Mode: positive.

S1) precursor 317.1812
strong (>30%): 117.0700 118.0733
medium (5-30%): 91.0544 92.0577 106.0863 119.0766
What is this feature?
By mass alone: 117.0700 C9H9+, 106.0863 C4H12NO2+, 91.0544 C7H7+. No confident formula. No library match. Observed at 933 s.

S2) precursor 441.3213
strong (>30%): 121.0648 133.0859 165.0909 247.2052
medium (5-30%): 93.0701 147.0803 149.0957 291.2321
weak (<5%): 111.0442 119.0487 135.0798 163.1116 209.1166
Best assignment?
Tentatively CCCCCCCCCc1ccc(OCCOCCOCCOCCOCCO)cc1 or a related isomer (C25H44O6, [M+H]+). Likely class: Phenol ethers. Observed at 951 s.
Candidates for C25H44O6 [M+H]+, with the chance of each: 0.11 CCCCCCCCCc1ccc(OCCOCCOCCOCCOCCO)cc1; 0.09 CCCCCCC(C)(C)c1ccc(OCCOCCOCCOCCOCCO)cc1; 0.04 CCC(C)CCC(CC)c1ccc(OCCOCCOCCOCCOCCO)cc1; 0.76 not listed

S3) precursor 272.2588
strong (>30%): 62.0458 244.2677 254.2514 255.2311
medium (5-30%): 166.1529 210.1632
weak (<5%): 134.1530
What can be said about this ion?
Neutral losses: NH3 to 255.2311. Composition C16H34NO2+; not identified further. Observed at 956 s.

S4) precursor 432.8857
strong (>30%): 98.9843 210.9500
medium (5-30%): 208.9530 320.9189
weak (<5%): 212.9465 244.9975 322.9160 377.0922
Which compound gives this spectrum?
Reads as inorganic or metal-containing ion. Observed at 959 s.

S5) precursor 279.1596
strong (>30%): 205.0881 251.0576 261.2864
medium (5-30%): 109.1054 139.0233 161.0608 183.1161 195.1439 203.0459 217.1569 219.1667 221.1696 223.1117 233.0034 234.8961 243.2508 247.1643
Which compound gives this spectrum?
Composition C16H23O4+; not identified further. A better scan would help confirm this. Some main peaks are unassigned, so the spectrum may be mixed. Observed at 961 s.

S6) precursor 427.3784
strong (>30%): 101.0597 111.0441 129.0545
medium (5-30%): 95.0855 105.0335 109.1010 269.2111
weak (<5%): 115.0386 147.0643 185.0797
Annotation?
C26H51O4+; most likely C26H50O4 as [M+H]+. No structure assigned. Observed at 961 s.
Candidates for C26H50O4 [M+H]+, with the chance of each: 0.21 bis(8-methylnonyl) hexanedioate, CC(C)CCCCCCCOC(=O)CCCCC(=O)OCCCCCCCC(C)C; 0.08 didecyl hexanedioate, CCCCCCCCCCOC(=O)CCCCC(=O)OCCCCCCCCCC; 0.03 bis(5-methyl-2-propan-2-ylhexyl) hexanedioate, CC(C)CCC(COC(=O)CCCCC(=O)OCC(CCC(C)C)C(C)C)C(C)C; 0.68 not listed

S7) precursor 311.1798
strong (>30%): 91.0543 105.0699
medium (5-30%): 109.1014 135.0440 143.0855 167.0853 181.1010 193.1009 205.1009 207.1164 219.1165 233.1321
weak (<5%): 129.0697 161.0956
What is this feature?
Neutral losses: C6H6 to 233.1321. By mass alone: 109.1014 C8H13+, 105.0699 C8H9+, 91.0543 C7H7+. Often a marker: 91.0543 (benzyl or tropylium); isomers are possible. Candidate ion formulas, none certain: C24H23+, score 0.73; C16H27N2O2S+, score 0.19. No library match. Observed at 966 s.

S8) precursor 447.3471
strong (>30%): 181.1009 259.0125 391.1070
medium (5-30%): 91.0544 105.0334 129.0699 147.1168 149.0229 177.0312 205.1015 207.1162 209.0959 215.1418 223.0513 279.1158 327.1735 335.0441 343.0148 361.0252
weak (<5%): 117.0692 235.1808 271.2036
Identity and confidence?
Tentative composition C28H47O4+. Likely class: Benzene and substituted derivatives. Observed at 970 s.

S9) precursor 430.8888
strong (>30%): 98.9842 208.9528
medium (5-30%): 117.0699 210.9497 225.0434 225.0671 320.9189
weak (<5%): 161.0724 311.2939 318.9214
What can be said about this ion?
Reads as inorganic or metal-containing ion. A better scan would help confirm this. Observed at 976 s.

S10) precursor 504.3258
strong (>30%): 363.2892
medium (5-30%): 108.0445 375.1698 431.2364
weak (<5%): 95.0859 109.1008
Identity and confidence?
Tentative composition C29H47NO4P+. A better scan would help confirm this. Observed at 981 s.

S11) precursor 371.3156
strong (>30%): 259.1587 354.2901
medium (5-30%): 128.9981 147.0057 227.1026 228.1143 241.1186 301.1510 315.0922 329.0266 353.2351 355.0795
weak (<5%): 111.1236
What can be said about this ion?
Composition C22H43O4+; not identified further. A better scan would help confirm this. Some main peaks are unassigned, so the spectrum may be mixed. Observed at 986 s.

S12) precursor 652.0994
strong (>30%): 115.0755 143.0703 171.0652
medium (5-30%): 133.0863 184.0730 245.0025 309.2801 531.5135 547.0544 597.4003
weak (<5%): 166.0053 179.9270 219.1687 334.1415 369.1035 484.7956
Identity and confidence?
By mass alone: 133.0863 C6H13O3+, 115.0755 C6H11O2+. Candidate ion formulas, none certain: C23H26NO21+, score 0.41. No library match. Observed at 988 s.

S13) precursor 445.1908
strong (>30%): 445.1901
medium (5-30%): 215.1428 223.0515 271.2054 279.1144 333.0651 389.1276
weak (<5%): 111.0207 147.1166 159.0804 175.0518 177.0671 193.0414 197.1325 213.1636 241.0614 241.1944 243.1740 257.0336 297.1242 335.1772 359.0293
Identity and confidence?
Neutral losses: C4H8 to 389.1276. By mass alone: 147.1166 C11H15+. No confident formula. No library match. Observed at 991 s.

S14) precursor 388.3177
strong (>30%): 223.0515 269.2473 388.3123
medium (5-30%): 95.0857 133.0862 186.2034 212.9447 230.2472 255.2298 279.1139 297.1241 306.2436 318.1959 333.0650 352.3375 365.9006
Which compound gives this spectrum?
By mass alone: 133.0862 C6H13O3+, 95.0857 C7H11+. Often a marker: 133.0862 (polyethylene glycol unit); isomers are possible. No confident formula. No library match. Observed at 992 s.

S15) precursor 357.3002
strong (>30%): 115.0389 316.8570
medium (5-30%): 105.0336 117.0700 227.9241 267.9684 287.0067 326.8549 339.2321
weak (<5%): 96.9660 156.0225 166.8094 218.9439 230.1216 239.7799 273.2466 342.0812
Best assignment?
Tentative composition C21H41O4+. Observed at 994 s.

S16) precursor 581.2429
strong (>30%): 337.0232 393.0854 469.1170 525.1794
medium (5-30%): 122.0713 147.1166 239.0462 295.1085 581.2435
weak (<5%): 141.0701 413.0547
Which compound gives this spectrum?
Neutral losses: C4H8 to 525.1794. By mass alone: 147.1166 C11H15+. No confident formula. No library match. Observed at 1002 s.

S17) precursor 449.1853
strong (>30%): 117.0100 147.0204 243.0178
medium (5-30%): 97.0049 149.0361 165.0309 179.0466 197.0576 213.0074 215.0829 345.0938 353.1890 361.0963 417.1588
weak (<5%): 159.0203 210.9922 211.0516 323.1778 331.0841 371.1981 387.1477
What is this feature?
Neutral losses: CH4O to 417.1588. Tentative composition C20H35O7P2+. Observed at 1011 s.

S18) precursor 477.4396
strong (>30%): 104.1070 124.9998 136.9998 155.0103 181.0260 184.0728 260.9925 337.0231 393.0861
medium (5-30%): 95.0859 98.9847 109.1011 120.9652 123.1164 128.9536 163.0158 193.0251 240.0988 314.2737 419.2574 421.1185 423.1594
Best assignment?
By mass alone: 123.1164 C9H15+, 109.1011 C8H13+, 104.1070 C5H14NO+, 95.0859 C7H11+. Often a marker: 104.1070 (choline); isomers are possible. No confident formula. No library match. Observed at 1019 s.

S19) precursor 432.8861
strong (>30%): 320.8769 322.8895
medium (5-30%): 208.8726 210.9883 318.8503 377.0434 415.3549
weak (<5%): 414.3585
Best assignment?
Reads as inorganic or metal-containing ion. Observed at 1025 s.

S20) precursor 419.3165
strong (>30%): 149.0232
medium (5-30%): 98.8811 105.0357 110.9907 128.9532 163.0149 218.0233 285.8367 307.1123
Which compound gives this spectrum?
C26H43O4+; most likely C26H42O4 as [M+H]+. No structure assigned. Observed at 1028 s.
Candidates for C26H42O4 [M+H]+, with the chance of each: 0.16 Diisononyl phthalate, CC(C)CCCCCCOC(=O)c1ccccc1C(=O)OCCCCCCC(C)C; 0.04 Octyl decyl phthalate, CCCCCCCCCCOC(=O)c1ccccc1C(=O)OCCCCCCCC; 0.80 not listed

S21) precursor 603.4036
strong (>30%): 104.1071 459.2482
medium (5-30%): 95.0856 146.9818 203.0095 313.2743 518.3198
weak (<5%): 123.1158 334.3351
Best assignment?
By mass alone: 104.1071 C5H14NO+, 95.0856 C7H11+. Often a marker: 104.1071 (choline); isomers are possible. No confident formula. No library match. Observed at 1043 s.

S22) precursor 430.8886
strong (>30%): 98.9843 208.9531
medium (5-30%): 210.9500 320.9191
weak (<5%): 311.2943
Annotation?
Reads as inorganic or metal-containing ion. Observed at 1044 s.

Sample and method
Organism: Homo sapiens
Acquired on: LTQ Orbitrap Velos
Preparation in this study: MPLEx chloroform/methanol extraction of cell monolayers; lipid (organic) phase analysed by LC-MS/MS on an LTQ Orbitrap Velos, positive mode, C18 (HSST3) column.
Sample metadata: strain: Calu-3; extract: MPLEx chloroform/methanol, organic phase (lipids); treatment: pandemic H1N1 influenza virus (Cal04); time: 12 h; material: cultured lung cells, lipid extract; method: lipidomics LC-MS/MS, positive mode, C18 column, LTQ Orbitrap Velos
Dataset: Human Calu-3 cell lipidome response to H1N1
Tags: omics, lipidomics, H7N9
